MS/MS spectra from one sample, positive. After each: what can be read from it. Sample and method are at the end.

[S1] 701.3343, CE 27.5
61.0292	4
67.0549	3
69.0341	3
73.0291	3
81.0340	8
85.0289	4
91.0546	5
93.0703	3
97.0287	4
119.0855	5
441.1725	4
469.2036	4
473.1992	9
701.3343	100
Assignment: By mass alone: 119.0855 C9H11+, 97.0287 C5H5O2+, 93.0703 C7H9+, 91.0546 C7H7+, 85.0289 C4H5O2+, 81.0340 C5H5O+. Formula candidates: C32H54NaO15+ (score 0.33, explains 81%).

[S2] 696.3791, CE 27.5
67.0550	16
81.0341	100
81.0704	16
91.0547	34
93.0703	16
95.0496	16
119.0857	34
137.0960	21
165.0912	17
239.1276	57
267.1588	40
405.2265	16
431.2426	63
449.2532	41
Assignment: By mass alone: 137.0960 C9H13O+, 119.0857 C9H11+, 95.0496 C6H7O+, 93.0703 C7H9+, 91.0547 C7H7+, 81.0704 C6H9+, 81.0341 C5H5O+.

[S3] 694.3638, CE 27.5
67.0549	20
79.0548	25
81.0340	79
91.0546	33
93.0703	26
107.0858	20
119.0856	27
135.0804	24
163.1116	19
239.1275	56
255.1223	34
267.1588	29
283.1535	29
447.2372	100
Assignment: Ion C32H56NO15+, likely [M+NH4]+ of C32H52O15; structure open. Estimated probability 0.75.
Peak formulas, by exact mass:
m/z 67.0549 C5H7+
m/z 79.0548 C6H7+
m/z 81.0340 C5H5O+
m/z 91.0546 C7H7+
m/z 93.0703 C7H9+
m/z 107.0858 C8H11+
m/z 119.0856 C9H11+
m/z 135.0804 C9H11O+
m/z 163.1116 C11H15O+
m/z 239.1275 C13H19O4+
m/z 255.1223 C13H19O5+
m/z 267.1588 C15H23O4+
m/z 283.1535 C15H23O5+

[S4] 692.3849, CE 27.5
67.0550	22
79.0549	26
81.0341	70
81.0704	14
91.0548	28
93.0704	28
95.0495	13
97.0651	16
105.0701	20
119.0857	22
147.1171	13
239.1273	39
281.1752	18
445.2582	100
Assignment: By mass alone: 147.1171 C11H15+, 119.0857 C9H11+, 105.0701 C8H9+, 97.0651 C6H9O+, 95.0495 C6H7O+, 93.0704 C7H9+, 91.0548 C7H7+, 81.0704 C6H9+, 81.0341 C5H5O+.

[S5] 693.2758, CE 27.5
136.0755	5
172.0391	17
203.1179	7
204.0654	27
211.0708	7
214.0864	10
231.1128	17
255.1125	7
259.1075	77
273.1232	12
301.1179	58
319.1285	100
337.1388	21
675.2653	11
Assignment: Tentative composition C35H41N4O11+. Estimated probability 0.71.
Peak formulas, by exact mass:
m/z 136.0755 C8H10NO+
m/z 172.0391 C10H6NO2+
m/z 203.1179 C12H15N2O+
m/z 204.0654 C11H10NO3+
m/z 211.0708 C9H11N2O4+
m/z 214.0864 C13H12NO2+
m/z 231.1128 C13H15N2O2+
m/z 255.1125 C15H15N2O2+
m/z 259.1075 C14H15N2O3+
m/z 273.1232 C15H17N2O3+
m/z 301.1179 C16H17N2O4+
m/z 319.1285 C16H19N2O5+
m/z 337.1388 C16H21N2O6+
m/z 675.2653 C35H39N4O10+ loss of H2O

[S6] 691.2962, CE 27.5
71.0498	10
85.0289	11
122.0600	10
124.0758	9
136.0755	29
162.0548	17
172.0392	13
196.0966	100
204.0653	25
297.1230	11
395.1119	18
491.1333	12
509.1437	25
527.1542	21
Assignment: By mass alone: 136.0755 C8H10NO+, 124.0758 C7H10NO+, 122.0600 C7H8NO+, 85.0289 C4H5O2+.

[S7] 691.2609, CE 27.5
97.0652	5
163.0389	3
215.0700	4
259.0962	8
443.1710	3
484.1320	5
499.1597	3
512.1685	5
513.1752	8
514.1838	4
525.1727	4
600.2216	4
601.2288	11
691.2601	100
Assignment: By mass alone: 97.0652 C6H9O+.

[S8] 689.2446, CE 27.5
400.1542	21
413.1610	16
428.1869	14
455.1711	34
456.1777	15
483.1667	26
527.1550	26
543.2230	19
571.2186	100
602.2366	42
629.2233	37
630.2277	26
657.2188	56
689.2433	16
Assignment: Mass differences fit CH4O to 657.2188. Formula candidates: C35H37N4O11+ (score 0.13, explains 95%).

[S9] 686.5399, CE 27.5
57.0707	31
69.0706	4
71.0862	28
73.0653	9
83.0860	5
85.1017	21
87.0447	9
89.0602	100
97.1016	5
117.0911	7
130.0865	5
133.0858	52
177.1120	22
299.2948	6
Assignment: Tentatively CCCCCCCCCCCCCCCOCCOCCOCCOCCOCCOCCOCCOCCOCCOCCO or a related isomer (C35H72O11, [M+NH4]+). Class: Organooxygen compounds. Estimated probability 0.52.
Ranked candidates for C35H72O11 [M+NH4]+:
CCCCCCCCCCCCCCCOCCOCCOCCOCCOCCOCCOCCOCCOCCOCCO: 0.40
none of these: 0.60
Peak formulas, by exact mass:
m/z 57.0707 C4H9+
m/z 69.0706 C5H9+
m/z 71.0862 C5H11+
m/z 73.0653 C4H9O+
m/z 83.0860 C6H11+
m/z 85.1017 C6H13+
m/z 87.0447 C4H7O2+
m/z 89.0602 C4H9O2+
m/z 97.1016 C7H13+
m/z 117.0911 C6H13O2+
m/z 133.0858 C6H13O3+
m/z 177.1120 C8H17O4+
m/z 299.2948 C19H39O2+

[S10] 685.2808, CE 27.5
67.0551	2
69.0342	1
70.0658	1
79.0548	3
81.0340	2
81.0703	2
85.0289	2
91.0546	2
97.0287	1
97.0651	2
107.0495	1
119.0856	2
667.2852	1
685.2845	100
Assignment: By mass alone: 119.0856 C9H11+, 107.0495 C7H7O+, 97.0651 C6H9O+, 97.0287 C5H5O2+, 91.0546 C7H7+, 85.0289 C4H5O2+, 81.0703 C6H9+, 81.0340 C5H5O+, 79.0548 C6H7+. Formula candidates: C31H45N2O15+ (score 0.37, explains 71%).

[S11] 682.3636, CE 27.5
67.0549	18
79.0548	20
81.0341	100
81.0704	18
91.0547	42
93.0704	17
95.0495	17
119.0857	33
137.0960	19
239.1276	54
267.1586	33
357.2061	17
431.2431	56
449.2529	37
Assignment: By mass alone: 137.0960 C9H13O+, 119.0857 C9H11+, 95.0495 C6H7O+, 93.0704 C7H9+, 91.0547 C7H7+, 81.0704 C6H9+, 81.0341 C5H5O+, 79.0548 C6H7+.

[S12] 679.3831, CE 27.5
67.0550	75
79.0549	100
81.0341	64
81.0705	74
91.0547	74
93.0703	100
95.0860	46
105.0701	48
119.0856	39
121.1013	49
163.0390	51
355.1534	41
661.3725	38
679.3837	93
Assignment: By mass alone: 121.1013 C9H13+, 119.0856 C9H11+, 105.0701 C8H9+, 95.0860 C7H11+, 93.0703 C7H9+, 91.0547 C7H7+, 81.0705 C6H9+, 81.0341 C5H5O+.

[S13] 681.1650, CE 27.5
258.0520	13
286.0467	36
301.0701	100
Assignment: Composition C30H33O18+; not identified further.

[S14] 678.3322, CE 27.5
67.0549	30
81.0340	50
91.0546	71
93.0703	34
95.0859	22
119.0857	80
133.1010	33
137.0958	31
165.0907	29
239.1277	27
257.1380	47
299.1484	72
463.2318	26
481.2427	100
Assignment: Formula candidates: C31H52NO15+ (score 0.78, explains 91%). If right, neutral C31H48O15, [M+NH4]+. Under C31H52NO15+: peaks explained: 481.2427 C25H37O9+, 299.1484 C15H23O6+, 257.1380 C13H21O5+, 239.1277 C13H19O4+, 165.0907 C10H13O2+, 137.0958 C9H13O+, 133.1010 C10H13+, 119.0857 C9H11+, 95.0859 C7H11+, 93.0703 C7H9+, 91.0546 C7H7+, 81.0340 C5H5O+, 67.0549 C5H7+.

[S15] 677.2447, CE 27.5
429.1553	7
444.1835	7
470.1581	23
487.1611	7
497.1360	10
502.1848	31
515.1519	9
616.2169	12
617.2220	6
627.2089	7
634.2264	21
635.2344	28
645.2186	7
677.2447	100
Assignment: Mass differences fit CH4O to 645.2186, C2H2O to 635.2344. Formula candidates: C34H37N4O11+ (score 0.47, explains 91%).

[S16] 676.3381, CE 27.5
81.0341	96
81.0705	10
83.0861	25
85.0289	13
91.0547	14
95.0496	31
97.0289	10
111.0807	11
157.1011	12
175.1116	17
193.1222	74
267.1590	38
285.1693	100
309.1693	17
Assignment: Formula candidates: C28H54NO17+ (score 0.89, explains 90%). Under C28H54NO17+: main product ions: 309.1693 C17H25O5+, 285.1693 C15H25O5+, 267.1590 C15H23O4+, 193.1222 C12H17O2+, 175.1116 C12H15O+, 157.1011 C12H13+, 111.0807 C7H11O+, 97.0289 C5H5O2+, 95.0496 C6H7O+, 91.0547 C7H7+, 85.0289 C4H5O2+, 83.0861 C6H11+, 81.0705 C6H9+, 81.0341 C5H5O+.

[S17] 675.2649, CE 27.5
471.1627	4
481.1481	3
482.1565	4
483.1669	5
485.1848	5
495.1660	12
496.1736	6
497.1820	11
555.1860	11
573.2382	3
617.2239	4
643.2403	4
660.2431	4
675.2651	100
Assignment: Mass differences fit CH4O to 643.2403.

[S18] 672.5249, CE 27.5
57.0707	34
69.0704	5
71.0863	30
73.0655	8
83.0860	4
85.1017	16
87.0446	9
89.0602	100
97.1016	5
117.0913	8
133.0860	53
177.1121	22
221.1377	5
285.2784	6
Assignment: Tentatively CCCCCCCCCCCCCCOCCOCCOCCOCCOCCOCCOCCOCCOCCOCCO or a related isomer (C34H70O11, [M+NH4]+). Estimated probability 0.59.
Ranked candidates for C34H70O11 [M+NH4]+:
CCCCCCCCCCCCCCOCCOCCOCCOCCOCCOCCOCCOCCOCCOCCO: 0.59
none of these: 0.41
Peak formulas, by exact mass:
m/z 57.0707 C4H9+
m/z 69.0704 C5H9+
m/z 71.0863 C5H11+
m/z 73.0655 C4H9O+
m/z 83.0860 C6H11+
m/z 85.1017 C6H13+
m/z 87.0446 C4H7O2+
m/z 89.0602 C4H9O2+
m/z 97.1016 C7H13+
m/z 117.0913 C6H13O2+
m/z 133.0860 C6H13O3+
m/z 177.1121 C8H17O4+
m/z 221.1377 C10H21O5+
m/z 285.2784 C18H37O2+

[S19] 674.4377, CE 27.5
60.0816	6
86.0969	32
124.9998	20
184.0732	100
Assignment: Tentative composition C35H65NO9P+. Class: Glycerophospholipids. Estimated probability 0.90.
Peak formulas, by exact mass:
m/z 60.0816 C3H10N+
m/z 86.0969 C5H12N+
m/z 124.9998 C2H6O4P+
m/z 184.0732 C5H15NO4P+

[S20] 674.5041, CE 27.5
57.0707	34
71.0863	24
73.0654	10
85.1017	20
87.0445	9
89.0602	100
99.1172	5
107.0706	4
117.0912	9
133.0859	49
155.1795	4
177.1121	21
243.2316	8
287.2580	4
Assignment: Tentatively CCCCCCCCCCCOCCOCCOCCOCCOCCOCCOCCOCCOCCOCCOCCO or a related isomer (C33H68O12, [M+NH4]+). Class: Organooxygen compounds. Estimated probability 0.65.
Ranked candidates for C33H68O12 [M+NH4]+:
CCCCCCCCCCCOCCOCCOCCOCCOCCOCCOCCOCCOCCOCCOCCO: 0.65
none of these: 0.35
Peak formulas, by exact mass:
m/z 57.0707 C4H9+
m/z 71.0863 C5H11+
m/z 73.0654 C4H9O+
m/z 85.1017 C6H13+
m/z 87.0445 C4H7O2+
m/z 89.0602 C4H9O2+
m/z 99.1172 C7H15+
m/z 107.0706 C4H11O3+
m/z 117.0912 C6H13O2+
m/z 133.0859 C6H13O3+
m/z 155.1795 C11H23+
m/z 177.1121 C8H17O4+
m/z 243.2316 C15H31O2+
m/z 287.2580 C17H35O3+

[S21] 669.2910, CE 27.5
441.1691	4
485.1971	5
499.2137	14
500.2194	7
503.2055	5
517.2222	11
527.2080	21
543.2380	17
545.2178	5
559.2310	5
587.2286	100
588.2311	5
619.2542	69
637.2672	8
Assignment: Tentative composition C37H41N4O8+. Estimated probability 0.68.
Peak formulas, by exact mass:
m/z 485.1971 C30H29O6+
m/z 499.2137 C31H31O6+
m/z 517.2222 C31H33O7+
m/z 527.2080 C32H31O7+
m/z 543.2380 C33H35O7+
m/z 545.2178 C32H33O8+
m/z 587.2286 C35H31N4O5+ loss of C2H10O3
m/z 619.2542 C36H35N4O6+ loss of CH6O2
m/z 637.2672 C36H37N4O7+ loss of CH4O

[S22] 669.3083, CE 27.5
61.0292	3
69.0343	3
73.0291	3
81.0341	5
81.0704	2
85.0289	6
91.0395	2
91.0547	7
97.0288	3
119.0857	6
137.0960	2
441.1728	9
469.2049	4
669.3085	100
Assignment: Tentative composition C31H50NaO14+. Estimated probability 0.69.
Peak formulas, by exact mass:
m/z 61.0292 C2H5O2+
m/z 69.0343 C4H5O+
m/z 73.0291 C3H5O2+
m/z 81.0341 C5H5O+
m/z 81.0704 C6H9+
m/z 85.0289 C4H5O2+
m/z 91.0395 C3H7O3+
m/z 91.0547 C7H7+
m/z 97.0288 C5H5O2+
m/z 119.0857 C9H11+
m/z 137.0960 C9H13O+
m/z 441.1728 C19H30NaO10+
m/z 469.2049 C21H34NaO10+
m/z 669.3085 C31H50NaO14+ precursor

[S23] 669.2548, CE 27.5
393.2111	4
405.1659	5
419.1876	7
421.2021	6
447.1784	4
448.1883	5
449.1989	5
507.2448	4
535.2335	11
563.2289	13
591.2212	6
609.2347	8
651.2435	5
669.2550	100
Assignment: Tentative composition C36H37N4O9+. Estimated probability 0.53.
Peak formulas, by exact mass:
m/z 405.1659 C20H25N2O7+
m/z 419.1876 C27H23N4O+
m/z 447.1784 C25H25N3O5+•
m/z 448.1883 C25H26N3O5+
m/z 591.2212 C31H33N3O9+•
m/z 609.2347 C34H33N4O7+ loss of C2H4O2
m/z 669.2550 C36H37N4O9+ precursor

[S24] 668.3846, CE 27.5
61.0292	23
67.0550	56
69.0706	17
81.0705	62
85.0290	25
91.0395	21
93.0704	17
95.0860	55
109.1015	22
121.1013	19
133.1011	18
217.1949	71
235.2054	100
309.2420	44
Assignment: Tentative composition C31H58NO14+.
Peak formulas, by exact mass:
m/z 61.0292 C2H5O2+
m/z 67.0550 C5H7+
m/z 69.0706 C5H9+
m/z 81.0705 C6H9+
m/z 85.0290 C4H5O2+
m/z 91.0395 C3H7O3+
m/z 93.0704 C7H9+
m/z 95.0860 C7H11+
m/z 109.1015 C8H13+
m/z 121.1013 C9H13+
m/z 133.1011 C10H13+
m/z 217.1949 C16H25+
m/z 235.2054 C16H27O+
m/z 309.2420 C19H33O3+

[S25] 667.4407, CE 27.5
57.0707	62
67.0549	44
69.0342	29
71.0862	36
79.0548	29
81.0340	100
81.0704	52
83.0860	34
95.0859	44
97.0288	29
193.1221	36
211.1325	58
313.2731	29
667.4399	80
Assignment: By mass alone: 97.0288 C5H5O2+, 95.0859 C7H11+, 83.0860 C6H11+, 81.0704 C6H9+, 81.0340 C5H5O+, 79.0548 C6H7+.

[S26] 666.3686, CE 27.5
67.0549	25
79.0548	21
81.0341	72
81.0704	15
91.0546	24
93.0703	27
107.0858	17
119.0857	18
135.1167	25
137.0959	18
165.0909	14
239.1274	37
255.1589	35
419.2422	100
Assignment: Ion C31H56NO14+, likely [M+NH4]+ of C31H52O14; structure open. Estimated probability 0.99.
Peak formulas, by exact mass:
m/z 67.0549 C5H7+
m/z 79.0548 C6H7+
m/z 81.0341 C5H5O+
m/z 81.0704 C6H9+
m/z 91.0546 C7H7+
m/z 93.0703 C7H9+
m/z 107.0858 C8H11+
m/z 119.0857 C9H11+
m/z 135.1167 C10H15+
m/z 137.0959 C9H13O+
m/z 165.0909 C10H13O2+
m/z 239.1274 C13H19O4+
m/z 255.1589 C14H23O4+

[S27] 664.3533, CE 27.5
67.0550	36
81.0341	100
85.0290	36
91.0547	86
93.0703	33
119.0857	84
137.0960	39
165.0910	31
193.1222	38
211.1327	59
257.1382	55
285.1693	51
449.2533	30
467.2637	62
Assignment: A weak lead: MGDG 22:4;O4, C31H50O14, [M+NH4]+. Estimated probability 0.73.
Peak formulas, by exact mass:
m/z 67.0550 C5H7+
m/z 81.0341 C5H5O+
m/z 85.0290 C4H5O2+
m/z 91.0547 C7H7+
m/z 93.0703 C7H9+
m/z 119.0857 C9H11+
m/z 137.0960 C9H13O+
m/z 165.0910 C10H13O2+
m/z 193.1222 C12H17O2+
m/z 211.1327 C12H19O3+
m/z 257.1382 C13H21O5+
m/z 285.1693 C15H25O5+
m/z 467.2637 C25H39O8+

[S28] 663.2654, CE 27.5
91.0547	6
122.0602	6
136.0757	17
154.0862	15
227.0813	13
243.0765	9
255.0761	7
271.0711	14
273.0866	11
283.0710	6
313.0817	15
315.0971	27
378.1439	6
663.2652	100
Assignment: By mass alone: 154.0862 C8H12NO2+, 136.0757 C8H10NO+, 122.0602 C7H8NO+, 91.0547 C7H7+.

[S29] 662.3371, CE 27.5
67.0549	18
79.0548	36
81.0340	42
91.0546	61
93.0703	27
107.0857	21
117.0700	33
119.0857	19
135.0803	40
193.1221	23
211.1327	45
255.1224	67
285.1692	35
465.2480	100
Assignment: Ion C31H52NO14+, likely [M+NH4]+ of C31H48O14; structure open. Estimated probability 0.70.
Peak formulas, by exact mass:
m/z 67.0549 C5H7+
m/z 79.0548 C6H7+
m/z 81.0340 C5H5O+
m/z 91.0546 C7H7+
m/z 93.0703 C7H9+
m/z 107.0857 C8H11+
m/z 117.0700 C9H9+
m/z 119.0857 C9H11+
m/z 135.0803 C9H11O+
m/z 193.1221 C12H17O2+
m/z 211.1327 C12H19O3+
m/z 255.1224 C13H19O5+
m/z 285.1692 C15H25O5+
m/z 465.2480 C25H37O8+

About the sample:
Organism listed for the study: Oenanthe javanica
Acquired on: Q Exactive
Dataset: Reference metabolome of Oenanthe javanica, several tissues, redundant spectra removed
